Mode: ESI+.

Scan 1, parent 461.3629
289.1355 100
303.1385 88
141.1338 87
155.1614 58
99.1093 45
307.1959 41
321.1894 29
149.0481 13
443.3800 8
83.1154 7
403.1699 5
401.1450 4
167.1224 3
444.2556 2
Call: Composition C29H49O4+; not identified further. This scan alone may not settle the call. Much of the strong signal is not assigned to this ion. Eluted at 1371 s.

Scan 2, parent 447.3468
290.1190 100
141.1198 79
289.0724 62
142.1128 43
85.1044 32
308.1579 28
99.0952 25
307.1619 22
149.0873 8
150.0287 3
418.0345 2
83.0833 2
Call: Tentative composition C28H47O4+. Much of the strong signal is not assigned to this ion. Eluted at 1326 s.

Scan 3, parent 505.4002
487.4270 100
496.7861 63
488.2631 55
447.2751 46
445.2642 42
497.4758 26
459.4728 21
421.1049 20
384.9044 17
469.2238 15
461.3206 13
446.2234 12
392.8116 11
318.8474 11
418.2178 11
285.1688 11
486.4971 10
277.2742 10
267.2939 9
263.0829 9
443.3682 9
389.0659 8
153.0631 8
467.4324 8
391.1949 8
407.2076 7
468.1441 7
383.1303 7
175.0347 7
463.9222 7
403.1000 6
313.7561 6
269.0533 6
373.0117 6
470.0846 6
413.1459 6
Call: Tentative composition C30H53N2O4+. This scan alone may not settle the call. Eluted at 1297 s.

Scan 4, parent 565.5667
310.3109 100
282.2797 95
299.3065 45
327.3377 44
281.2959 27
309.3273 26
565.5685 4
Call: [M+H]+ of C36H72N2O2; probably N-[2-(hexadecanoylamino)ethyl]octadecanamide, CCCCCCCCCCCCCCCCCC(=O)NCCNC(=O)CCCCCCCCCCCCCCC or a near isomer. (p = 0.73). Eluted at 1364 s.
Peaks: 281.2959 C18H37N2+; 282.2797 C18H36NO+; 299.3065 C18H39N2O+; 309.3273 C20H41N2+; 310.3109 C20H40NO+; 327.3377 C20H43N2O+; 565.5685 C36H73N2O2+ precursor
Candidates for C36H72N2O2 [M+H]+, with the chance of each: 0.73 N-[2-(hexadecanoylamino)ethyl]octadecanamide, CCCCCCCCCCCCCCCCCC(=O)NCCNC(=O)CCCCCCCCCCCCCCC; 0.27 not listed

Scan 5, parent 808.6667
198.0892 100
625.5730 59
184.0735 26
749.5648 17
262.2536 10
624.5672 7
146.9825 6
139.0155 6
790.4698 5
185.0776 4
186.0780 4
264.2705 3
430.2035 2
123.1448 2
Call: Composition C48H90NO8+; not identified further. This scan alone may not settle the call. (p = 0.92). Eluted at 1345 s.
Peaks: 184.0735 C9H12O4+•; 198.0892 C10H14O4+•; 262.2536 C18H32N+

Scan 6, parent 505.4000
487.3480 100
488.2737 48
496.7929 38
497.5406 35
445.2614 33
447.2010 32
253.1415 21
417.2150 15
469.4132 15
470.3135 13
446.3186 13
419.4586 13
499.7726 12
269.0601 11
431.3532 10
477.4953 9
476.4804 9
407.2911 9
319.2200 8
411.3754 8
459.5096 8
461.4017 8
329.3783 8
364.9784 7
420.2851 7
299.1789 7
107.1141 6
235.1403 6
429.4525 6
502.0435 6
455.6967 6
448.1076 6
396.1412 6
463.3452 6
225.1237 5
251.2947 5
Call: Tentative composition C30H53N2O4+. This scan alone may not settle the call. Eluted at 1367 s.

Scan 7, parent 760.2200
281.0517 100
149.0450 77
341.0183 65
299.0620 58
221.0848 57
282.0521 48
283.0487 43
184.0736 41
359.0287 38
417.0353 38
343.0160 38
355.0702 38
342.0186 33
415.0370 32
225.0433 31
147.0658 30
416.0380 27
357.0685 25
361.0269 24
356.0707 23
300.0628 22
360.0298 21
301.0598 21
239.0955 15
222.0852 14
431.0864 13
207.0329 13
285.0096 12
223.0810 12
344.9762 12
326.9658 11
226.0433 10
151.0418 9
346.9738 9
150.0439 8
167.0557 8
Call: Low-mass fragments fit 149.0450 C5H9O5+, 147.0658 C6H11O4+. Eluted at 1361 s.

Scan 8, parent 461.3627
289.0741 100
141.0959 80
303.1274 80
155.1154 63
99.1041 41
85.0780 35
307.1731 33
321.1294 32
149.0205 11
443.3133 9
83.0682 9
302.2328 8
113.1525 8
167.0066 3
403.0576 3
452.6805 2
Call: Tentative composition C29H49O4+. This scan alone may not settle the call. Much of the strong signal is not assigned to this ion. Eluted at 1352 s.

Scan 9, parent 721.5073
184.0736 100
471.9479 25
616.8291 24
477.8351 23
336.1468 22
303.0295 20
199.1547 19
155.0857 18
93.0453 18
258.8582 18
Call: Low-mass fragments fit 155.0857 C12H11+, 93.0453 C5H5N2+. Eluted at 1352 s.

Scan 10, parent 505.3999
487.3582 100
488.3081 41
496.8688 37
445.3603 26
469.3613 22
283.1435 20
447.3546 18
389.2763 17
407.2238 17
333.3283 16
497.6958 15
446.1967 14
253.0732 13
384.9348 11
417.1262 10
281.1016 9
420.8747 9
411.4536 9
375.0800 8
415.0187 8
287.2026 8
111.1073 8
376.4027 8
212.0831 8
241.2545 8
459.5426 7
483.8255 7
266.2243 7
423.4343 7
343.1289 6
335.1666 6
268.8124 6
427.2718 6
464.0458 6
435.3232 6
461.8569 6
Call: Tentative composition C30H53N2O4+. This scan alone may not settle the call. Eluted at 1358 s.

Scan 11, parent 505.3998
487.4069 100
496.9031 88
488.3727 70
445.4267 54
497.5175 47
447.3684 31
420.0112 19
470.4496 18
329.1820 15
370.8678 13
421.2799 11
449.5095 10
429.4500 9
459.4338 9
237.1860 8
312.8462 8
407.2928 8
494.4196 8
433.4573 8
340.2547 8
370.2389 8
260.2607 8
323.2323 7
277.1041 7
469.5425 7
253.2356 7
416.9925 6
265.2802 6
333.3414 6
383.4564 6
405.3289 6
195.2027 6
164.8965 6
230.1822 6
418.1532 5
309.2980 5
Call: Tentative composition C30H53N2O4+. This scan alone may not settle the call. Eluted at 1347 s.

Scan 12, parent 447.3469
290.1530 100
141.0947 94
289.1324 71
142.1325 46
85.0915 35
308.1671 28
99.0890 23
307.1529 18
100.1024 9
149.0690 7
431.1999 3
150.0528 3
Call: Tentative composition C28H47O4+. Much of the strong signal is not assigned to this ion. Eluted at 1364 s.

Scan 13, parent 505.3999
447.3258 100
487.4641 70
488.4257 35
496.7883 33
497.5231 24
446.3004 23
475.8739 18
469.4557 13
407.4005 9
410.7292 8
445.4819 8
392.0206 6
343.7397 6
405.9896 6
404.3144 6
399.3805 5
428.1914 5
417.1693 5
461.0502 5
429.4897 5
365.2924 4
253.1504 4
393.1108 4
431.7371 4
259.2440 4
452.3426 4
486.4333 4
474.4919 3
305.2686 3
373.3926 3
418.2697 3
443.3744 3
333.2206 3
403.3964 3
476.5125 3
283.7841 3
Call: Tentative composition C30H53N2O4+. This scan alone may not settle the call. Eluted at 1320 s.

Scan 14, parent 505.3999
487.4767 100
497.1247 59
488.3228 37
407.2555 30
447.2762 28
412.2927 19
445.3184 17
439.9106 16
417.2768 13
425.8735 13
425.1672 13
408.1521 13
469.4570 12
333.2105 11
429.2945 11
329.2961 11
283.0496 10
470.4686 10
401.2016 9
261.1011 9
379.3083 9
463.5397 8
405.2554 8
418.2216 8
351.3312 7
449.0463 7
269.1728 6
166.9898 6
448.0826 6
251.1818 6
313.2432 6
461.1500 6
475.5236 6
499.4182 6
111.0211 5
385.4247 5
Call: Tentative composition C30H53N2O4+. This scan alone may not settle the call. Much of the strong signal is not assigned to this ion. Eluted at 1328 s.

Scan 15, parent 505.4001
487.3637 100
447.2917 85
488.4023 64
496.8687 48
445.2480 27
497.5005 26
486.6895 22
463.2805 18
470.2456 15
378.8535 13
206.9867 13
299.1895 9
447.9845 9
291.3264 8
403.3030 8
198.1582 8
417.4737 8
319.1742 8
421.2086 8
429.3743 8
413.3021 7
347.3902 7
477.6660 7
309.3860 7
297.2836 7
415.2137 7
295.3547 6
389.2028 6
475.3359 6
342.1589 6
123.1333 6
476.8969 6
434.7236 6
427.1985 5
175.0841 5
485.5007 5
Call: Tentative composition C30H53N2O4+. This scan alone may not settle the call. Eluted at 1307 s.

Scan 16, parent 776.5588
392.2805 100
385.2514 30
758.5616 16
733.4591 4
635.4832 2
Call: A weak lead: PE 40:5, C45H80NO8P, [M+H-H2O]+. This scan alone may not settle the call. (p = 0.67). Eluted at 1290 s.
Peaks: 385.2514 C21H38O4P+; 392.2805 C23H38NO4+

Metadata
Organism: Homo sapiens
Mass spectrometer: LTQ Velos ETD
Study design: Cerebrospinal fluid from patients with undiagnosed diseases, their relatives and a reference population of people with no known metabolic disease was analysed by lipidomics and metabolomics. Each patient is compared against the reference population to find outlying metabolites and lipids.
Sample metadata: method: LC-MS/MS lipidomics, positive mode; material: cerebrospinal fluid; clinical group: reference population, no known metabolic disease
Data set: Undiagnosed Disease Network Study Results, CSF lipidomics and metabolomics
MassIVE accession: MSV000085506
